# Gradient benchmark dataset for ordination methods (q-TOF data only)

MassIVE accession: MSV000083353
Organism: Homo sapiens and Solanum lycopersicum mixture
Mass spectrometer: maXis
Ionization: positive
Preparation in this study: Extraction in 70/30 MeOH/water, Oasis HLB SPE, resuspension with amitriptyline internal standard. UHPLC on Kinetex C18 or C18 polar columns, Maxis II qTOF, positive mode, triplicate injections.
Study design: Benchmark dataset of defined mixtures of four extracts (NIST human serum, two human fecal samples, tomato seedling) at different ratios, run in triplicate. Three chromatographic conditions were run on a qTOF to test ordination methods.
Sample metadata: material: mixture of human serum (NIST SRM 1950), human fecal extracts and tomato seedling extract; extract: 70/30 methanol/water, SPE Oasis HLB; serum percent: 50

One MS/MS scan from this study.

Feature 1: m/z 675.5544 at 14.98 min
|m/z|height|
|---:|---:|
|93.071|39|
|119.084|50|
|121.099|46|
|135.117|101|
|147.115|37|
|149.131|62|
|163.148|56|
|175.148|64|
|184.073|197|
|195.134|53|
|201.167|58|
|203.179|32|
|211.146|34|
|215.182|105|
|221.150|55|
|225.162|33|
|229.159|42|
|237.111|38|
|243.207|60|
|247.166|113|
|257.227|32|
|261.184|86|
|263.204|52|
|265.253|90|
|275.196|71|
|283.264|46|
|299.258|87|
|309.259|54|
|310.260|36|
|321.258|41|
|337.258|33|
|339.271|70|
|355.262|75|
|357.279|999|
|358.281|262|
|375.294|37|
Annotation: Likely formula C42H74O6 ([M+H]+, ion C42H75O6+). Likely class: Steroids and steroid derivatives. A better scan would help confirm this. Estimated probability 0.82.
Annotated peaks: 119.084 = C9H11+ | 135.117 = C10H15+ | 149.131 = C11H17+ | 163.148 = C12H19+ | 175.148 = C13H19+ | 184.073 = C9H12O4+• | 229.159 = C16H21O+ | 261.184 = C17H25O2+ | 265.253 = C18H33O+ | 283.264 = C18H35O2+ | 299.258 = C18H35O3+ | 321.258 = C24H33+ | 355.262 = C24H35O2+ | 357.279 = C24H37O2+
Candidates for C42H74O6 [M+H]+, with the chance of each: CCCCCCC(O)CCCCCCCCCCC(=O)OC1CCC2(C)C(CCC3C2CC(O)C2(C)C(C(C)CCC(=O)O)CCC32)C1 (in silico), p=0.07 | CCCCCCC(O)CCCCCCCCCCC(=O)OC1CCC2(C)C(C1)CC(O)C1C2CCC2(C)C(C(C)CCC(=O)O)CCC12 (in silico), p=0.05 | not listed, p=0.88
